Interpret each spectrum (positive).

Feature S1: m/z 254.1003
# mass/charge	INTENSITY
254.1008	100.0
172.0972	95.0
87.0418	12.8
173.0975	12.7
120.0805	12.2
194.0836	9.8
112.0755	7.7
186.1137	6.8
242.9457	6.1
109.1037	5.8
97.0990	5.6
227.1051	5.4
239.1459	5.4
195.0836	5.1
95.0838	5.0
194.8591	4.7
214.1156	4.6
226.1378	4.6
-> Ion formula probably C10H17NNaO5+. It comes off at 8.1 min.
Chance of each structure for C10H17NO5 [M+Na]+: 2-[acetyl(2-acetyloxyethyl)amino]ethyl acetate, CC(=O)OCCN(CCOC(C)=O)C(C)=O: 0.38; other: 0.62

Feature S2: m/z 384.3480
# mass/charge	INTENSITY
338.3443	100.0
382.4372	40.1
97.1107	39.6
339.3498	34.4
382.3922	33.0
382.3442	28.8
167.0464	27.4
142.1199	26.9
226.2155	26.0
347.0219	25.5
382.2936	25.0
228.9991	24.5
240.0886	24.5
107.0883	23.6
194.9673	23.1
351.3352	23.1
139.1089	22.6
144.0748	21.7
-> The ion is C23H46NO3+. Some main peaks are unassigned, so the spectrum may be mixed. It comes off at 8.1 min.

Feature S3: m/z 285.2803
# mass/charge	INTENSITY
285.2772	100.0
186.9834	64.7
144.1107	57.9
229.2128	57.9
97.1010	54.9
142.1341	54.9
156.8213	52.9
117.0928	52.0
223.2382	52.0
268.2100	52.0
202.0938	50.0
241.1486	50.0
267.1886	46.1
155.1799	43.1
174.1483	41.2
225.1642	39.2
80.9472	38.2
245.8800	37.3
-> Ion formula probably C18H37O2+. This scan alone may not settle the call. Some main peaks are unassigned, so the spectrum may be mixed. It comes off at 8.1 min.

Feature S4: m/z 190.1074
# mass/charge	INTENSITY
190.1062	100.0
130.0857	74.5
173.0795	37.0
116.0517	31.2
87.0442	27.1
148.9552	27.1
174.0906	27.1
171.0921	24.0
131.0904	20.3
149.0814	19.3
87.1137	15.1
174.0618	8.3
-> Ion formula probably C8H16NO4+. It comes off at 8.2 min.

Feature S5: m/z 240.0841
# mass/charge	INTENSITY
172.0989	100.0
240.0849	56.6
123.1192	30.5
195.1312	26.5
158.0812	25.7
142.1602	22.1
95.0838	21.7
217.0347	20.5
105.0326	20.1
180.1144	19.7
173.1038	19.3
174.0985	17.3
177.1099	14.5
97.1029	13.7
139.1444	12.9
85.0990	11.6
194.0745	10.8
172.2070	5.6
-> Unassigned. It comes off at 8.2 min.

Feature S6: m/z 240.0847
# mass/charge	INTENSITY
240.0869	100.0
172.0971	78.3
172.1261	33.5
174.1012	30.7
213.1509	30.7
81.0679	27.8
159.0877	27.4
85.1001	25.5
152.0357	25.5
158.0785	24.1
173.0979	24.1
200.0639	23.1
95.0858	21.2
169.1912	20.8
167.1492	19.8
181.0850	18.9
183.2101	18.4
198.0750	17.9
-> Neutral losses: C2H2O to 198.0750. Fragments with one fitting formula: 95.0858 C7H11+, 85.1001 C6H13+. It comes off at 8.2 min.

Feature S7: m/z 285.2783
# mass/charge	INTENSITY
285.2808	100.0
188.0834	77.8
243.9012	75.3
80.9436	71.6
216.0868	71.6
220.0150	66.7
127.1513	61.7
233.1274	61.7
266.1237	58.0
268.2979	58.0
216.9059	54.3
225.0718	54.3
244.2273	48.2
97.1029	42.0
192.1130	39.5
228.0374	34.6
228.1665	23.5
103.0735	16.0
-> Ion formula probably C18H37O2+. This scan alone may not settle the call. Some main peaks are unassigned, so the spectrum may be mixed. It comes off at 8.2 min.

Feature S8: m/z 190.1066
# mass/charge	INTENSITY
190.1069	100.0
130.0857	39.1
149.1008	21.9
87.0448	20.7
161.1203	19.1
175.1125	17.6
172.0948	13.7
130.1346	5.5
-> Ion formula probably C8H16NO4+. It comes off at 8.2 min.

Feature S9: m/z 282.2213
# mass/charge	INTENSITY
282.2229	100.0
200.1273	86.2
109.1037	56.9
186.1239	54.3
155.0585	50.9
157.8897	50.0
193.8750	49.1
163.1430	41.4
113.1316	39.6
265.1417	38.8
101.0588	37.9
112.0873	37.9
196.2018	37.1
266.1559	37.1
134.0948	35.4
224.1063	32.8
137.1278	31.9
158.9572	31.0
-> Fragments with one fitting formula: 163.1430 C7H19N2O2+. It comes off at 8.2 min.

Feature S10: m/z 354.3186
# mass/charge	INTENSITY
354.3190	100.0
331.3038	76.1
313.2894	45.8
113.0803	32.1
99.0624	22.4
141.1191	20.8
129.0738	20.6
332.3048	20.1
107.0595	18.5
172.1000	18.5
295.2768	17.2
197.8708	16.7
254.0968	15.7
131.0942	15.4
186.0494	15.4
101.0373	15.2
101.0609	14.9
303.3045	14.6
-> Fragments with one fitting formula: 101.0609 C5H9O2+. It comes off at 8.3 min.

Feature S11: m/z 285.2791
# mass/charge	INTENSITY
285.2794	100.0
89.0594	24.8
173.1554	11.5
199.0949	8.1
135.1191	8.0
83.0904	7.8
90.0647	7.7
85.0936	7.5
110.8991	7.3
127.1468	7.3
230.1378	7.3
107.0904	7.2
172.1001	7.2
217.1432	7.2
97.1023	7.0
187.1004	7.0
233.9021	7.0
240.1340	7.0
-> Peaks explained: 173.1554 C10H21O2+, 127.1468 C9H19+, 97.1023 C7H13+. Ion formula probably C18H37O2+. It comes off at 8.3 min.

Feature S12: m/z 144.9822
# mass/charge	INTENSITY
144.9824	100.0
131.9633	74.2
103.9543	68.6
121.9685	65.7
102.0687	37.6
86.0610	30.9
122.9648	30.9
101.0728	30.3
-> Likely iron adduct ion: FeC3H7NO2+. It comes off at 8.3 min.

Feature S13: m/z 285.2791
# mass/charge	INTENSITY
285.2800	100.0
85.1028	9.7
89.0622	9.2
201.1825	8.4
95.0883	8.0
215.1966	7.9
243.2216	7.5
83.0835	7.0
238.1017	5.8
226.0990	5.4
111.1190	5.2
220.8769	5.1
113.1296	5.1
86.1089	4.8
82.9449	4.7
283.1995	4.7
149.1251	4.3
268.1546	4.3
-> Ion formula probably C18H37O2+. It comes off at 8.3 min.

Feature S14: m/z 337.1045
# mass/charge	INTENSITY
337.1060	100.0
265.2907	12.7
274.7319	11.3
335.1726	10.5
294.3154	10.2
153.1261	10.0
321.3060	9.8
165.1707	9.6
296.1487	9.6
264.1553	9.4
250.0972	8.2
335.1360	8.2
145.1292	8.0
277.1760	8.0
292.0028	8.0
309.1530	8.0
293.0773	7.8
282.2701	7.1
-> Ion formula probably C18H18NaO5+. This ion alone may not settle the call. It comes off at 8.4 min.

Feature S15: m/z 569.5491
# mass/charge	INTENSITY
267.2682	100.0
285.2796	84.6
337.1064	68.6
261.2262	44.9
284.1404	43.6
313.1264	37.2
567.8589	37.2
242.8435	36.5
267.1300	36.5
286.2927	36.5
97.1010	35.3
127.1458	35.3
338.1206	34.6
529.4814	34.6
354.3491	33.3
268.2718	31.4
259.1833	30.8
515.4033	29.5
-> Ion formula probably C36H73O4+. This ion alone may not settle the call. Some main peaks are unassigned, so the spectrum may be mixed. It comes off at 8.4 min.

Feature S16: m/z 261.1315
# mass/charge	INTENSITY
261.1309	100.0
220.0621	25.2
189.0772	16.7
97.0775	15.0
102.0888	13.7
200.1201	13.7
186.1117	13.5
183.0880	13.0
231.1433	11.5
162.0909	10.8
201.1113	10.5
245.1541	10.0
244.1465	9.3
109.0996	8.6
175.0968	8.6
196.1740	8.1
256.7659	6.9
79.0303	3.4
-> Neutral losses: C2H4O2 to 201.1113. Fragments with one fitting formula: 97.0775 C5H9N2+. It comes off at 8.4 min.

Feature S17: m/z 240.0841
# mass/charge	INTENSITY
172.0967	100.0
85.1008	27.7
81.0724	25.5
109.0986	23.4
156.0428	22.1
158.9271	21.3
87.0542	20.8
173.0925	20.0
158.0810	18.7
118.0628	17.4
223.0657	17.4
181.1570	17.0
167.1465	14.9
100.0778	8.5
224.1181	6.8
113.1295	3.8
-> Fragments with one fitting formula: 87.0542 C3H7N2O+, 85.1008 C6H13+. It comes off at 8.4 min.

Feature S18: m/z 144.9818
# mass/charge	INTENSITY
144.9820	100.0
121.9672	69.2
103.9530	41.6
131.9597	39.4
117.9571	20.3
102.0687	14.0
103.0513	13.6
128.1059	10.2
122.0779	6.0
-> Likely iron adduct ion: FeC3H7NO2+. It comes off at 8.4 min.

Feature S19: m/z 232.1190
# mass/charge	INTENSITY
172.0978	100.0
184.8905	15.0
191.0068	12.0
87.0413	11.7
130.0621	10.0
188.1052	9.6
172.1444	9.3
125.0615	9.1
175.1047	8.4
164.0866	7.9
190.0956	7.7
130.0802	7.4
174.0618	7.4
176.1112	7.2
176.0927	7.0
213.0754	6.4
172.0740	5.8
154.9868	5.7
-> Ion formula probably C10H18NO5+. This ion alone may not settle the call. It comes off at 8.4 min.

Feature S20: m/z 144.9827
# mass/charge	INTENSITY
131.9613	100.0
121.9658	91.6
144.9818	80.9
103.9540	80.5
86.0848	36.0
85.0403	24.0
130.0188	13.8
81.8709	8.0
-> Likely iron adduct ion: FeC3H7NO2+. It comes off at 8.6 min.

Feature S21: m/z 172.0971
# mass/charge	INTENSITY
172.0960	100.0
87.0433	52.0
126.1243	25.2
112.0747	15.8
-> Peaks explained: 112.0747 C6H10NO+, 87.0433 C4H7O2+. Likely formula C8H13NO3 ([M+H]+, ion C8H14NO3+). It comes off at 8.6 min.

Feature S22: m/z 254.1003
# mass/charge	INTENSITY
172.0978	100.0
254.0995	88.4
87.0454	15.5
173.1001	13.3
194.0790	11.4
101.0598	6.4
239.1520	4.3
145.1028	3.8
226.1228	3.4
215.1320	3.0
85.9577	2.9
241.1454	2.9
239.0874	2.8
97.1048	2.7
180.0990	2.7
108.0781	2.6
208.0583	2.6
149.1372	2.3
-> Main product ions: 194.0790 C8H13NNaO3+, 172.0978 C8H14NO3+, 101.0598 C5H9O2+, 87.0454 C4H7O2+. Tentatively 2-[acetyl(2-acetyloxyethyl)amino]ethyl acetate, CC(=O)OCCN(CCOC(C)=O)C(C)=O (C10H17NO5, [M+Na]+). It comes off at 8.6 min.
Chance of each structure for C10H17NO5 [M+Na]+: 2-[acetyl(2-acetyloxyethyl)amino]ethyl acetate, CC(=O)OCCN(CCOC(C)=O)C(C)=O: 0.62; other: 0.38

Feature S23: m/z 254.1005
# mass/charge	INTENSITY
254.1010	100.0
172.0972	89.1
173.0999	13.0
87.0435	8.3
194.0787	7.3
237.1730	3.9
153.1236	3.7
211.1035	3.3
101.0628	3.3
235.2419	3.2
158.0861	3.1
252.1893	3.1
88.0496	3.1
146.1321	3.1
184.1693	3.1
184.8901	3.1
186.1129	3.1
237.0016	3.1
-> Tentatively 2-[acetyl(2-acetyloxyethyl)amino]ethyl acetate, CC(=O)OCCN(CCOC(C)=O)C(C)=O (C10H17NO5, [M+Na]+). Class: Carboxylic acids and derivatives. This scan alone may not settle the call. It comes off at 8.6 min.
Chance of each structure for C10H17NO5 [M+Na]+: 2-[acetyl(2-acetyloxyethyl)amino]ethyl acetate, CC(=O)OCCN(CCOC(C)=O)C(C)=O: 0.53; other: 0.47

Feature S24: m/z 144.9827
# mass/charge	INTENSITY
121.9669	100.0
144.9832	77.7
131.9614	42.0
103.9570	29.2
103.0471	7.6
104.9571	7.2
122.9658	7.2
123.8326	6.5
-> Reads as inorganic or metal-containing ion. It comes off at 8.7 min.

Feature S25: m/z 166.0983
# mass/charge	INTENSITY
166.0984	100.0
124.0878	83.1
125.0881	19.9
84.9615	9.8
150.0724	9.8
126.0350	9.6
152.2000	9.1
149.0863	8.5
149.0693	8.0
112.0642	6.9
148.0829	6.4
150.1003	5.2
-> Ion formula probably C8H12N3O+. This scan alone may not settle the call. It comes off at 8.7 min.

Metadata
Organism or sample type: Homo sapiens
Instrument: maXis (Bruker Daltonics maXis series)
Study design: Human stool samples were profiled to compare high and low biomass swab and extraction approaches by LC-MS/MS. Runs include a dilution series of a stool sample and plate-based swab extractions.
Preparation in this study: Stool swab extraction in 96-well plates; C18 reversed-phase LC-MS/MS, positive mode, maXis QTOF.
Run details: material: human stool
Data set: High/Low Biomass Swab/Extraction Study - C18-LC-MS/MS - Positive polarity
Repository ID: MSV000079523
